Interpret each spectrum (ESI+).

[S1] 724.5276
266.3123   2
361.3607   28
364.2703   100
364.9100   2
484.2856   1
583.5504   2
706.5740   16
Best ion formula, uncertain: C41H75NO7P+. Retention 1217 s.

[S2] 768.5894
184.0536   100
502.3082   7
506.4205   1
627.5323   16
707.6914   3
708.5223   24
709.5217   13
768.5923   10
Best ion formula, uncertain: C44H83NO7P+. A better scan would help confirm this. Retention 1221 s.

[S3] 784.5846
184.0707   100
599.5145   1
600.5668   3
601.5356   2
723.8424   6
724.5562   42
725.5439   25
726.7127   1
Best ion formula, uncertain: C44H83NO8P+. Retention 1223 s.

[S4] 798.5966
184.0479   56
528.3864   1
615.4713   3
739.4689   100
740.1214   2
Best ion formula, uncertain: C45H85NO8P+. A better scan would help confirm this. Much of the strong signal is not assigned to this ion. Retention 1237 s.

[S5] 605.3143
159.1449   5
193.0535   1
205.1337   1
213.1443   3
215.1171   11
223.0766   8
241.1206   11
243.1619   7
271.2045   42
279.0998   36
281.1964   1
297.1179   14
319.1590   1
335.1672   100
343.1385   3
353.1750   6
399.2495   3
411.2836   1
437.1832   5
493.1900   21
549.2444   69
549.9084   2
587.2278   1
Composition C33H51O6P2+; not identified further. A better scan would help confirm this. Retention 1237 s.

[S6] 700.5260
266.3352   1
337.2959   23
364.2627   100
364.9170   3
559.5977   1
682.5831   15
Composition C39H75NO7P+; not identified further. Class: Glycerophospholipids. A better scan would help confirm this. Retention 1241 s.

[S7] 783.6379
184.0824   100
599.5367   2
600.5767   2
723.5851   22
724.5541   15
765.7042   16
Best ion formula, uncertain: C45H88N2O6P+. A better scan would help confirm this. Retention 1249 s.

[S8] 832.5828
146.9819   40 <C2H5NaO4P+>
184.0737   2
341.3054   7 <C21H41O3+>
469.2698   2
489.2378   5 <C25H39NaO6P+>
506.3611   1
627.5346   15
649.5168   100
773.5086   16 <C43H75NaO8P+ loss of C3H9N>
832.5834   4 <C46H84NNaO8P+ precursor>
Tentatively the lipid PC 38:4 (C46H84NO8P, [M+Na]+). Retention 1257 s.

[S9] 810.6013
184.0388   22 <C11H6NO2+>
625.5099   3
626.5468   12
627.5999   6
749.5882   11
750.5417   100 <C43H77NO7P+ loss of C3H8O>
751.5187   40
752.3500   3
792.8266   2
Likely the lipid PC 38:4 (C46H84NO8P, [M+H]+). Retention 1263 s.

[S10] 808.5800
146.9819   60 <C2H5NaO4P+>
184.0736   14
465.2380   4
469.2701   1
506.3609   1
603.5350   33
625.5167   100
749.5097   52 <C41H75NaO8P+ loss of C3H9N>
808.5841   28 <C44H84NNaO8P+ precursor>
Best ion formula, uncertain: C44H84NNaO8P+. Class: Glycerophospholipids. Retention 1271 s.

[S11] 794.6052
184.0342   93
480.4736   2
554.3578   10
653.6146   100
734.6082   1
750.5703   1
Best ion formula, uncertain: C46H85NO7P+. A better scan would help confirm this. Retention 1273 s.

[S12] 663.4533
551.3842   3
552.3589   12
607.6530   21
608.4343   100 <C39H61O3P+•>
609.3828   1
[M+H]+ of C42H63O4P, probably Tris(2,4-di-tert-butylphenyl)phosphate, CC(C)(C)c1ccc(OP(=O)(Oc2ccc(C(C)(C)C)cc2C(C)(C)C)Oc2ccc(C(C)(C)C)cc2C(C)(C)C)c(C(C)(C)C)c1. Class: Organic phosphoric acids and derivatives. A better scan would help confirm this. Retention 1275 s.
Ranked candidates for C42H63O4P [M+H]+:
Tris(2,4-di-tert-butylphenyl)phosphate, CC(C)(C)c1ccc(OP(=O)(Oc2ccc(C(C)(C)C)cc2C(C)(C)C)Oc2ccc(C(C)(C)C)cc2C(C)(C)C)c(C(C)(C)C)c1: 0.78
something else: 0.22

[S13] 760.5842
184.0761   100 <C12H10NO+>
185.0606   3
496.3977   1
605.6149   2
613.6551   3
614.7056   3
635.5684   13
636.5986   13
717.5667   5
742.6670   2
743.6461   1
C42H83NO8P+; most likely C42H82NO8P as [M+H]+. No structure assigned. Class: Glycerophospholipids. Retention 1282 s.

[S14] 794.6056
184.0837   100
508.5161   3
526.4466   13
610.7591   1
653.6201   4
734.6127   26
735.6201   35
Best ion formula, uncertain: C46H85NO7P+. A better scan would help confirm this. Much of the strong signal is not assigned to this ion. Retention 1302 s.

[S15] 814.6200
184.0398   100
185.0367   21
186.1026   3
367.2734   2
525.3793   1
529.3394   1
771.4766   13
Tentatively the lipid PC 38:3 (C46H86NO8P, [M+H]+). The selected precursor is its M+2 isotope peak. Retention 1302 s.

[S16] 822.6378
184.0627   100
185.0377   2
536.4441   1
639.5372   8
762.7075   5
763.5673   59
Best ion formula, uncertain: C48H89NO7P+. A better scan would help confirm this. Much of the strong signal is not assigned to this ion. Retention 1304 s.

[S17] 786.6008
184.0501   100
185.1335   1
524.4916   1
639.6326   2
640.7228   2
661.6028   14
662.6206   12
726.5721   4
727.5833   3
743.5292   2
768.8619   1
Best ion formula, uncertain: C44H85NO8P+. Class: Glycerophospholipids. Retention 1309 s.

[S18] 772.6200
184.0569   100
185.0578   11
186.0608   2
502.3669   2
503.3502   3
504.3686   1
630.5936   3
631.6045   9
Best ion formula, uncertain: C44H87NO7P+. Retention 1311 s.

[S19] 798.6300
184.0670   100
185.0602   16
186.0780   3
Best ion formula, uncertain: C46H87NO7P+. The selected precursor is its M+2 isotope peak. Retention 1314 s.

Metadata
Acquired on: LTQ Velos ETD
Study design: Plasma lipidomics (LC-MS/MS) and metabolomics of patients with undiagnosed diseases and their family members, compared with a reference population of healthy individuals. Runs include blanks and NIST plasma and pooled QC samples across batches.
Run type: pooled QC
Method: LC-MS/MS lipidomics, positive mode
Data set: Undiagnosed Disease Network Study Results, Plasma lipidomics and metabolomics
